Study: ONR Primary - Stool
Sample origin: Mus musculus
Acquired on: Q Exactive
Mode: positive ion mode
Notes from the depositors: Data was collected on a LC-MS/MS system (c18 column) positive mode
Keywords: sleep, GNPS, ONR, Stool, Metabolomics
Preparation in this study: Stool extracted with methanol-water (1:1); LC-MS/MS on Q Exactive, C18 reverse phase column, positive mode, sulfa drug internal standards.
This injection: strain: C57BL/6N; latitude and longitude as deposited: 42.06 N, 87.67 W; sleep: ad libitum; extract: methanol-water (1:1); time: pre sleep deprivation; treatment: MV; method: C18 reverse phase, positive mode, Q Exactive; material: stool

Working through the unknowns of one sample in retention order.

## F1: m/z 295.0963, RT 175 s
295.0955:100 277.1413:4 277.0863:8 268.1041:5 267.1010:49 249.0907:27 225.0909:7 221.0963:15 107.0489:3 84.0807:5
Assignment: Mass differences fit H2O to 277.0863, CO to 267.1010, CH2O2 to 249.0907, C2H2O3 to 221.0963. Fragments with one fitting formula: 107.0489 C7H7O+, 84.0807 C5H10N+. No confident formula. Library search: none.

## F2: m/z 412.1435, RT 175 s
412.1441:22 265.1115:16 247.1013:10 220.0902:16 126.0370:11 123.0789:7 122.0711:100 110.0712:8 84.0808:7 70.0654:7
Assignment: Fragments with one fitting formula: 122.0711 C6H8N3+, 110.0712 C5H8N3+, 84.0808 C5H10N+, 70.0654 C4H8N+. Candidate ion formulas, none certain: C20H22N5O3S+ 0.44. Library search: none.

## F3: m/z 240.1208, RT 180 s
240.1206:100[C10H19NNaO4+ (precursor)] 197.1281:10 194.1167:5 135.0995:6 134.0963:39[C9H12N+ (CH7NaO4 lost)] 123.1163:5[C9H15+ (CH4NNaO4 lost)] 107.0491:12[C7H7O+ (C3H12NNaO3 lost)] 84.0808:7[C5H10N+ (C5H9NaO4 lost)] 81.0699:5[C6H9+ (C4H10NNaO4 lost)] 70.0652:3[C4H8N+ (C6H11NaO4 lost)]
Assignment: Ion C10H19NNaO4+, likely [M+Na]+ of C10H19NO4; structure open. Class: Carboxylic acids and derivatives. This ion alone may not settle the call. Confidence 0.87.

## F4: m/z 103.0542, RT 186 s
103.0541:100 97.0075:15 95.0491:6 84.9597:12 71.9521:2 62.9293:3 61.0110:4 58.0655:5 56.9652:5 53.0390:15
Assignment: Best ion formula, uncertain: C8H7+. Possibly formed in the source.

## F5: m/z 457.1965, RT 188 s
351.0861:100 323.0912:44[C19H15O5+ (C5H14N2O2 lost)] 308.0667:19[C18H12O5+•] 307.0970:8[C19H15O4+ (C5H14N2O3 lost)] 130.0869:7[C6H12NO2+] 115.0861:14[C5H11N2O+] 86.0962:18[C5H12N+] 84.0809:28[C5H10N+] 72.0811:7[C4H10N+] 70.0654:19[C4H8N+]
Assignment: Ion C24H29N2O7+, likely [M+H]+ of C24H28N2O7; structure open. This scan alone may not settle the call. Confidence 0.76.

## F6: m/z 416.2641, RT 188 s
416.2641:100[C21H38NO7+ (precursor)] 144.1020:5[C7H14NO2+] 99.0804:32[C6H11O+] 86.0965:16[C5H12N+] 85.0284:33[C4H5O2+] 84.0809:6[C5H10N+] 72.0810:13[C4H10N+] 71.0857:25[C5H11+] 70.0653:12[C4H8N+] 60.0811:16[C3H10N+]
Assignment: A weak lead: CAR 14:2;O3, C21H37NO7, [M+H]+. Confidence 0.57.

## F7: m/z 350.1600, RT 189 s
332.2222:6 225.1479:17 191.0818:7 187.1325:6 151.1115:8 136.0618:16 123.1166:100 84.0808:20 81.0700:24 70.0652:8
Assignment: Fragments with one fitting formula: 151.1115 C10H15O+, 136.0618 C5H6N5+, 123.1166 C9H15+, 84.0808 C5H10N+, 81.0700 C6H9+, 70.0652 C4H8N+. Commonly read as 136.0618 (protonated adenine), 84.0808 (lysine or pipecolate immonium), though other structures fit. Candidate ion formulas, none certain: C10H30N3O6P2+ 0.16. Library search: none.

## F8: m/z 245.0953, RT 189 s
245.0952:96[C10H17N2O3S+ (precursor)] 170.0598:17 162.0219:69[C5H8NO3S+ (C5H9N lost)] 144.0112:53[C5H6NO2S+ (C5H11NO lost)] 142.0683:32[C7H12NS+ (C3H5NO3 lost)] 116.0163:100[C4H6NOS+ (C6H11NO2 lost)] 86.9900:7[C3H3OS+ (C7H14N2O2 lost)] 86.0965:8[C5H12N+ (C5H5NO3S lost)] 84.0809:7[C5H10N+ (C5H7NO3S lost)] 58.9954:7[C2H3S+ (C8H14N2O3 lost)]
Assignment: Ion C10H17N2O3S+, likely [M+H]+ of C10H16N2O3S; structure open. Class: Carboxylic acids and derivatives. Confidence 0.85.

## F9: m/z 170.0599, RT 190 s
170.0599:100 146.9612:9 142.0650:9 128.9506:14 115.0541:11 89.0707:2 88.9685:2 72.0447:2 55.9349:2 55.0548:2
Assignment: Composition C11H8NO+; not identified further.

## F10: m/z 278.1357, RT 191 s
278.1354:100[C13H21NNaO4+ (precursor)] 260.1251:85[C13H19NNaO3+ (H2O lost)] 194.0783:13[C8H13NNaO3+ (C5H8O lost)] 86.0965:8[C5H12N+ (C8H9NaO4 lost)] 84.0807:6[C5H10N+ (C8H11NaO4 lost)]
Assignment: Ion C13H21NNaO4+, likely [M+Na]+ of C13H21NO4; structure open. Confidence 0.80.

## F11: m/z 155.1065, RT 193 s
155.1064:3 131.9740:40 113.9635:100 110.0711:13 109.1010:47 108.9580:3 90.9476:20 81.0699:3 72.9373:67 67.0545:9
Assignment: Ion C9H15O2+, likely [M+H]+ of C9H14O2; structure open. Much of the strong signal is not assigned to this ion.

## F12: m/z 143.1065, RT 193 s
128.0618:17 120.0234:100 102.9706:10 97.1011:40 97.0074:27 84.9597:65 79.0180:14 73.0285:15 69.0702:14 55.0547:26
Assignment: Ion C8H15O2+, likely [M+H]+ of C8H14O2; structure open. Much of the strong signal is not assigned to this ion.

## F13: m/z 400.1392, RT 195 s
400.1389:100[C21H22NO7+ (precursor)] 356.1499:37[C20H22NO5+ (CO2 lost)] 339.1219:66[C20H19O5+ (CH3NO2 lost)] 338.1386:18[C20H20NO4+ (CH2O3 lost)] 285.0741:45[C16H13O5+ (C5H9NO2 lost)] 233.0806:24[C13H13O4+ (C8H9NO3 lost)] 218.0818:18[C12H12NO3+ (C9H10O4 lost)] 179.0341:30[C9H7O4+] 107.0491:86[C7H7O+] 84.0807:27[C5H10N+]
Assignment: Best ion formula, uncertain: C21H22NO7+. Confidence 0.78.

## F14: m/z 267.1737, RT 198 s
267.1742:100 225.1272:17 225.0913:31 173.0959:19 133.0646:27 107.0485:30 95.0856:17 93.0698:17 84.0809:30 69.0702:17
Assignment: Mass differences fit C3H6 to 225.1272. Fragments with one fitting formula: 95.0856 C7H11+, 93.0698 C7H9+, 69.0702 C5H9+. No confident formula. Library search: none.

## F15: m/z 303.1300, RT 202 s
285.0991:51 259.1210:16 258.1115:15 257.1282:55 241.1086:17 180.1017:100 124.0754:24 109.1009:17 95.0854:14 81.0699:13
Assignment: Fragments with one fitting formula: 124.0754 C7H10NO+, 109.1009 C8H13+, 95.0854 C7H11+, 81.0699 C6H9+. No confident formula. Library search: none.

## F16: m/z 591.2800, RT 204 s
450.2018:6[C25H28N3O5+ (C7H11NO2 lost)] 306.1526:5 305.1484:100[C16H21N2O4+] 287.1383:38[C16H19N2O3+] 148.0755:47[C9H10NO+] 140.0703:45[C7H10NO2+] 122.0600:10[C7H8NO+]
Assignment: Best ion formula, uncertain: C32H39N4O7+. Confidence 0.65.

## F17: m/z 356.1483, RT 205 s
356.1484:100[C20H22NO5+ (precursor)] 339.1219:40[C20H19O5+ (NH3 lost)] 339.0604:8 338.1371:9[C20H20NO4+ (H2O lost)] 285.0740:20 231.1385:15[C15H19O2+ (C5H3NO3 lost)] 179.0335:8[C9H7O4+ (C11H15NO lost)] 107.0490:34[C7H7O+] 86.0961:7[C5H12N+] 84.0807:19[C5H10N+]
Assignment: Best ion formula, uncertain: C20H22NO5+. Confidence 0.89.
Ranked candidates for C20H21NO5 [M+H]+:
O=C1CC(c2ccc(O)cc2)Oc2cc(O)c(C3CCCCN3)c(O)c21: 26%
O=C1c2c(cc(O)c(C3CCCCN3)c2O)OCC1c1ccc(O)cc1 (in silico): 3%
other: 71%

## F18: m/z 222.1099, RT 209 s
222.1104:100[C10H17NNaO3+ (precursor)] 203.1436:23 161.1321:53 147.1169:26 119.0857:24[C9H11+ (CH6NNaO3 lost)] 105.0698:24[C8H9+ (C2H8NNaO3 lost)] 95.0855:23[C7H11+ (C3H6NNaO3 lost)] 93.0696:36[C7H9+ (C3H8NNaO3 lost)] 81.0700:31[C6H9+ (C4H8NNaO3 lost)] 67.0545:29[C5H7+ (C5H10NNaO3 lost)]
Assignment: Composition C10H17NNaO3+; not identified further. This ion alone may not settle the call. Confidence 0.94.

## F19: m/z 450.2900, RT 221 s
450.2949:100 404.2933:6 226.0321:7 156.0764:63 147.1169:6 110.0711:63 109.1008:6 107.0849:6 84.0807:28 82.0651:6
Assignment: Fragments with one fitting formula: 156.0764 C6H10N3O2+, 147.1169 C11H15+, 110.0711 C5H8N3+, 109.1008 C8H13+, 107.0849 C8H11+, 84.0807 C5H10N+, 82.0651 C5H8N+. Commonly read as 110.0711 (histidine immonium), 84.0807 (lysine or pipecolate immonium), though other structures fit. No confident formula. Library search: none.

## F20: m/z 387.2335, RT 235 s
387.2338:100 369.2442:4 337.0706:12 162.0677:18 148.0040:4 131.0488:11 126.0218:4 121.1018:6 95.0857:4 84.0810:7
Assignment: Fragments with one fitting formula: 95.0857 C7H11+, 84.0810 C5H10N+. Commonly read as 84.0810 (lysine or pipecolate immonium), though other structures fit. No confident formula. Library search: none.

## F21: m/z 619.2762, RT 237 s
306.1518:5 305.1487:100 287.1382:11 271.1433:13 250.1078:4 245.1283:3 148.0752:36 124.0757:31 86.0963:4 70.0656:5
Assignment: Fragments with one fitting formula: 124.0757 C7H10NO+, 70.0656 C4H8N+. No confident formula. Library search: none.

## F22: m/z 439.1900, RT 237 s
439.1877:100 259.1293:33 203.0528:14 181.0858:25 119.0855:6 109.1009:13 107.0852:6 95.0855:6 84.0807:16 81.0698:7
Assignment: Fragments with one fitting formula: 119.0855 C9H11+, 109.1009 C8H13+, 107.0852 C8H11+, 95.0855 C7H11+, 84.0807 C5H10N+, 81.0698 C6H9+. Commonly read as 84.0807 (lysine or pipecolate immonium), though other structures fit. No confident formula. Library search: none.

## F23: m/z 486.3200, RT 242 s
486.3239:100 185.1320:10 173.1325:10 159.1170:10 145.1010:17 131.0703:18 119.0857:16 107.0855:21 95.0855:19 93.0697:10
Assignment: Fragments with one fitting formula: 173.1325 C13H17+, 159.1170 C12H15+, 145.1010 C11H13+, 131.0703 C6H11O3+, 119.0857 C9H11+, 107.0855 C8H11+, 95.0855 C7H11+, 93.0697 C7H9+. No confident formula. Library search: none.

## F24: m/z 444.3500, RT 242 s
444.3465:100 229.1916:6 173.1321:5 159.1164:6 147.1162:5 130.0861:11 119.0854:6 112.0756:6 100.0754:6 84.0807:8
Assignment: Candidate ion formulas, none certain: C25H50NO3S+ 0.86. Top candidate: [M+H]+ of C25H49NO3S. If C25H50NO3S+: main product ions: 173.1321 C13H17+, 159.1164 C12H15+, 147.1162 C11H15+, 130.0861 C6H12NO2+, 119.0854 C9H11+, 112.0756 C6H10NO+, 100.0754 C5H10NO+, 84.0807 C5H10N+. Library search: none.

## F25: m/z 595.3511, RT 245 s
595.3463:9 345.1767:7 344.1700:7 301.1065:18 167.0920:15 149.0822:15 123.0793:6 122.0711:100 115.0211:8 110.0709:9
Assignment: Fragments with one fitting formula: 122.0711 C6H8N3+, 110.0709 C5H8N3+. No confident formula. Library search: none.

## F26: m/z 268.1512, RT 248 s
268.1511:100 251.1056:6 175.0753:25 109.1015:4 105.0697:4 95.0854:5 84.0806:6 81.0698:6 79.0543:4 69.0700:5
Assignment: Best ion formula, uncertain: C12H23NNaO4+. This ion alone may not settle the call.

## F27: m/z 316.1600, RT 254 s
316.1568:34[C15H26NO4S+ (precursor)] 270.1528:17[C14H24NO2S+ (CH2O2 lost)] 256.1360:100[C13H22NO2S+ (C2H4O2 lost)] 212.2005:6[C13H26NO+ (C2O3S lost)] 210.1317:20[C12H20NS+ (C3H6O4 lost)] 184.1153:4 158.0272:19[C6H8NO2S+ (C9H18O2 lost)] 146.0269:7[C5H8NO2S+ (C10H18O2 lost)] 145.0193:7 69.0701:10[C5H9+]
Assignment: Best ion formula, uncertain: C15H26NO4S+. Confidence 0.76.

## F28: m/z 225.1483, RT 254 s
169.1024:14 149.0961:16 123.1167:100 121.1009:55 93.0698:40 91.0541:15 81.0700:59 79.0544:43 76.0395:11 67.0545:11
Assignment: Fragments with one fitting formula: 149.0961 C10H13O+, 123.1167 C9H15+, 121.1009 C9H13+, 93.0698 C7H9+, 91.0541 C7H7+, 81.0700 C6H9+, 79.0544 C6H7+, 67.0545 C5H7+. No confident formula. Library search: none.

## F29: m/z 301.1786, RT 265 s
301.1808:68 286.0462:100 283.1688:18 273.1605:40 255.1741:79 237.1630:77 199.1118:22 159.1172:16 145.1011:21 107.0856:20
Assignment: Mass differences fit H2O to 283.1688, CH2O2 to 255.1741, CH2O2 + H2O to 237.1630. Fragments with one fitting formula: 159.1172 C12H15+, 145.1011 C11H13+, 107.0856 C8H11+. No confident formula. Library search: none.

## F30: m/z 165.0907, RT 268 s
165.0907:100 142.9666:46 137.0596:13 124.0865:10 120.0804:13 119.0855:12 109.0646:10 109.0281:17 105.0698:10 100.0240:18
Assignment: Mass differences fit C2H4 to 137.0596, CH2O2 to 119.0855, C4H8 to 109.0281, C2H4O2 to 105.0698. Fragments with one fitting formula: 124.0865 C6H10N3+, 120.0804 C8H10N+, 119.0855 C9H11+, 109.0646 C7H9O+, 109.0281 C6H5O2+, 105.0698 C8H9+. Commonly read as 120.0804 (phenylalanine immonium), though other structures fit. No confident formula. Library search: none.
